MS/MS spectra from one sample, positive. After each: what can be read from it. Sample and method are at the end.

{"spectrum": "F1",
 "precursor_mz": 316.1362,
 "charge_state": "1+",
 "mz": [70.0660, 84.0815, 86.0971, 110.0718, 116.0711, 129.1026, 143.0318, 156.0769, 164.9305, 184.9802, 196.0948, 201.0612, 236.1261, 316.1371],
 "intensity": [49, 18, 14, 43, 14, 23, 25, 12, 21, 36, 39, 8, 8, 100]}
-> Peaks explained: 196.0948 C8H15NNaO3+, 143.0318 C4H8NaO4+, 116.0711 C5H10NO2+, 86.0971 C5H12N+, 84.0815 C5H10N+, 70.0660 C4H8N+. [M+Na]+ of C12H23NO7; probably CC(C)CC(NC(C=O)C(O)C(O)C(O)CO)C(=O)O or a near isomer. RT 0.7 min.
Ranked candidates for C12H23NO7 [M+Na]+: CC(C)CC(NC(C=O)C(O)C(O)C(O)CO)C(=O)O (0.20); CCC(C)C(NC(C=O)C(O)C(O)C(O)CO)C(=O)O (in silico) (0.03); other (0.77)

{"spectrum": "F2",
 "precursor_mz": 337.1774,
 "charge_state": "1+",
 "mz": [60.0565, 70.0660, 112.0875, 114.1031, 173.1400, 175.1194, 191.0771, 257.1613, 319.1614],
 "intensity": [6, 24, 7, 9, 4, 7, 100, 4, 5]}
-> By mass alone: 114.1031 C5H12N3+, 112.0875 C5H10N3+. No formula scored well. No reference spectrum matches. RT 0.6 min.

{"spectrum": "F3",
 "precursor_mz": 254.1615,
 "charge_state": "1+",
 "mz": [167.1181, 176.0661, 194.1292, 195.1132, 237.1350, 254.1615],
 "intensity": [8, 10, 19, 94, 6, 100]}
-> Peaks explained: 195.1132 C10H15N2O2+, 194.1292 C10H16N3O+, 167.1181 C9H15N2O+. [M+H]+ of C11H19N5O2; a weak lead is Verpacamide A, NC(N)=NCCCC1NC(=O)C2CCCN2C1=O or something close to it. Likely class: Carboxylic acids and derivatives. RT 0.7 min.
Ranked candidates for C11H19N5O2 [M+H]+: Verpacamide A, NC(N)=NCCCC1NC(=O)C2CCCN2C1=O (0.60); other (0.40)

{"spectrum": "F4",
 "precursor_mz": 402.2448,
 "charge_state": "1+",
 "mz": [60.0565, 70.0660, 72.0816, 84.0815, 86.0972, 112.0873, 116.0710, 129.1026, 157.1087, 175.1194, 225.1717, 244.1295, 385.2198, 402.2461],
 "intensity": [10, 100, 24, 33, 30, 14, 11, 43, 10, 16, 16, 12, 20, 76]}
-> Losses from the precursor: NH3 to 385.2198. C16H32N7O5+; most likely C16H31N7O5 as [M+H]+. No structure assigned. A better scan would help confirm this. RT 0.7 min.

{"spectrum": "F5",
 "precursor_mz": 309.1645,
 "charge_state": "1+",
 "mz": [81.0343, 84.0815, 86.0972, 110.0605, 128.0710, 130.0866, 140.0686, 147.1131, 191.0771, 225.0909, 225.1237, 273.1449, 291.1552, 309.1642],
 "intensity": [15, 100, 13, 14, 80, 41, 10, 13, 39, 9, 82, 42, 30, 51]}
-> Losses from the precursor: H2O to 291.1552. By mass alone: 130.0866 C6H12NO2+, 128.0710 C6H10NO2+, 110.0605 C6H8NO+, 84.0815 C5H10N+, 81.0343 C5H5O+. Commonly read as 84.0815 (lysine or pipecolate immonium), though other structures fit. No formula scored well. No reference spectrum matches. RT 0.7 min.

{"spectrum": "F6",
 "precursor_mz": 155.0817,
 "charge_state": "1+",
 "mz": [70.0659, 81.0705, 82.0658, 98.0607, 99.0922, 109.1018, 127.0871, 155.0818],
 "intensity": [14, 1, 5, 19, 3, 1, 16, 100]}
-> Losses from the precursor: CO to 127.0871. [M+H]+ of C7H10N2O2; probably Cyclo-prolylglycine, O=C1NCC(=O)N2CCCC12 or a near isomer. Likely class: Carboxylic acids and derivatives. RT 0.1 min.
Ranked candidates for C7H10N2O2 [M+H]+: Cyclo-prolylglycine, O=C1NCC(=O)N2CCCC12 (0.46); other (0.54)

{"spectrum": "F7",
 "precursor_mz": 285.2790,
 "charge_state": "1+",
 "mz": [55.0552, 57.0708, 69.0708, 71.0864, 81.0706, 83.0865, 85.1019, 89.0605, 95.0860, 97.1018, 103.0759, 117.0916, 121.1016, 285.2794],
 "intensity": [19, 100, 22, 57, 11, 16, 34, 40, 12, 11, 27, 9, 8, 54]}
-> Peaks explained: 103.0759 C5H11O2+, 85.1019 C6H13+, 71.0864 C5H11+, 69.0708 C5H9+, 57.0708 C4H9+, 55.0552 C4H7+. [M+H]+ of C18H36O2; probably stearic acid, CCCCCCCCCCCCCCCCCC(=O)O or a near isomer. Likely class: Fatty Acyls. RT 0.1 min.
Ranked candidates for C18H36O2 [M+H]+: stearic acid, CCCCCCCCCCCCCCCCCC(=O)O (0.26); ethyl hexadecanoate, CCCCCCCCCCCCCCCC(=O)OCC (0.06); other (0.68)

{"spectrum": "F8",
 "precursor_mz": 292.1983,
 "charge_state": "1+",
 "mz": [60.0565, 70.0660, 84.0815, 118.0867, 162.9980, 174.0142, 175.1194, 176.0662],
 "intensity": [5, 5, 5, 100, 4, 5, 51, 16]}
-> By mass alone: 118.0867 C5H12NO2+. No formula scored well. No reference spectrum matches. RT 0.6 min.

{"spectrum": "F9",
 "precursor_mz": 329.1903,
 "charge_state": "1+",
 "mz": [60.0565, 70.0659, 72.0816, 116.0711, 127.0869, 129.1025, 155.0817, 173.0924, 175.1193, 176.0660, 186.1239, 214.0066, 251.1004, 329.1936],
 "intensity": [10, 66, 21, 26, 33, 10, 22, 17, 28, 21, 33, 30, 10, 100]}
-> By mass alone: 155.0817 C7H11N2O2+, 127.0869 C6H11N2O+, 116.0711 C5H10NO2+, 72.0816 C4H10N+, 70.0659 C4H8N+. Commonly read as 70.0659 (proline immonium), though other structures fit. No formula scored well. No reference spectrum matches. RT 0.7 min.

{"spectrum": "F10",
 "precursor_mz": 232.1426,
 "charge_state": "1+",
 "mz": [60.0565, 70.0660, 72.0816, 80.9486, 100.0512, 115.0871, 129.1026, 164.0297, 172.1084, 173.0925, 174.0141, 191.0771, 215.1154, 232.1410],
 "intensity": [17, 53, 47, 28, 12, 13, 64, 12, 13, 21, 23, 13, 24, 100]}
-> Losses from the precursor: NH3 to 215.1154. Fragments: 129.1026 C6H13N2O+, 72.0816 C4H10N+, 70.0660 C4H8N+. C8H18N5O3+; most likely C8H17N5O3 as [M+H]+. No structure assigned. Likely class: Carboxylic acids and derivatives. RT 0.6 min.

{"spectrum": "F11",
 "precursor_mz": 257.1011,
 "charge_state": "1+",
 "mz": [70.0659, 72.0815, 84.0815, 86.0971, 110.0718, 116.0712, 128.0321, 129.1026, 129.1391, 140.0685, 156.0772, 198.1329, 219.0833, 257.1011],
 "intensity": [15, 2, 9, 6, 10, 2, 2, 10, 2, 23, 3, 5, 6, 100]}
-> [M+Na]+ of C11H14N4O2; best candidate, uncertain: Cyclo(his-pro), O=C1C(Cc2cnc[nH]2)N=C(O)C2CCCN12. Another ion of the same compound would help confirm this. RT 0.7 min.

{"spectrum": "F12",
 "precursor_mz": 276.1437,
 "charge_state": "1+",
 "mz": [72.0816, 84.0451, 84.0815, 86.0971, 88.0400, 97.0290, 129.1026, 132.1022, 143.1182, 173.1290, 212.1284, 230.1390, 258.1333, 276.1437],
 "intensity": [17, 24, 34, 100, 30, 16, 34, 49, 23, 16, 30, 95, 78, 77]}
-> Losses from the precursor: H2O to 258.1333, CH2O2 to 230.1390. C11H19N5NaO2+; most likely C11H19N5O2 as [M+Na]+. No structure assigned. Another ion of the same compound would help confirm this. RT 0.7 min.

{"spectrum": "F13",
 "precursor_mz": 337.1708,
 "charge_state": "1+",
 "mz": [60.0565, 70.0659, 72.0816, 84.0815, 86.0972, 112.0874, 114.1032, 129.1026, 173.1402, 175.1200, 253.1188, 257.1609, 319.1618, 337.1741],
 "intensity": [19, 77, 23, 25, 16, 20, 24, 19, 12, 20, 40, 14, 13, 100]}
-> C12H25N4O7+; most likely C12H24N4O7 as [M+H]+. No structure assigned. A better scan would help confirm this. RT 0.7 min.
Ranked candidates for C12H24N4O7 [M+H]+: N2-Fructopyranosylarginine, N=C(N)NCCCC(NCC1(O)OCC(O)C(O)C1O)C(=O)O (0.12); NC(N)=NCCCC(NCC(=O)C(O)C(O)C(O)CO)C(=O)O (0.10); NC(N)=NCCCC(NC(C=O)C(O)C(O)C(O)CO)C(=O)O (in silico) (0.05); N=C(N)N(CCCC(N)C(=O)O)CC1(O)OCC(O)C(O)C1O (0.03); other (0.70)

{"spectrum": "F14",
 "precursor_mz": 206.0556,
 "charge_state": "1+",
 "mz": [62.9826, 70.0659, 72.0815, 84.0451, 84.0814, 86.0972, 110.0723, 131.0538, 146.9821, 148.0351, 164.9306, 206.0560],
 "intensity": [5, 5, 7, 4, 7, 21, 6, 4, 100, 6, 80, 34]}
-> Losses from the precursor: C3H9N to 146.9821. Fragments: 146.9821 C2H5NaO4P+, 86.0972 C5H12N+, 84.0814 C5H10N+. [M+Na]+ of C5H14NO4P; best candidate, uncertain: Phosphocholine, C[N+](C)(C)CCOP(=O)([O-])O. RT 0.6 min.
Ranked candidates for C5H14NO4P [M+Na]+: Phosphocholine, C[N+](C)(C)CCOP(=O)([O-])O (0.67); other (0.33)

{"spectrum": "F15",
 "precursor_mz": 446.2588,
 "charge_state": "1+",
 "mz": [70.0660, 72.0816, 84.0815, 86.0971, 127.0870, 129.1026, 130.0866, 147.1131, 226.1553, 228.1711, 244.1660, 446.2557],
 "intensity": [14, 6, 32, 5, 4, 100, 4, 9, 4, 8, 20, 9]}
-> By mass alone: 147.1131 C6H15N2O2+, 129.1026 C6H13N2O+, 86.0971 C5H12N+, 84.0815 C5H10N+, 72.0816 C4H10N+. Commonly read as 84.0815 (lysine or pipecolate immonium), though other structures fit. No formula scored well. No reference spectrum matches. RT 0.7 min.

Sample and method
Source: Bacteroides vulgatus
Instrument: Q Exactive
Sample: extract: methanol-water 1:1; time: 6 h; method: C18 reverse phase, positive ESI, Q Exactive; strain: ATCC 8482; treatment: chemical mixture added
Project: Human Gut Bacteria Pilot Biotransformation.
Tags: biotransformation, hamburger
MassIVE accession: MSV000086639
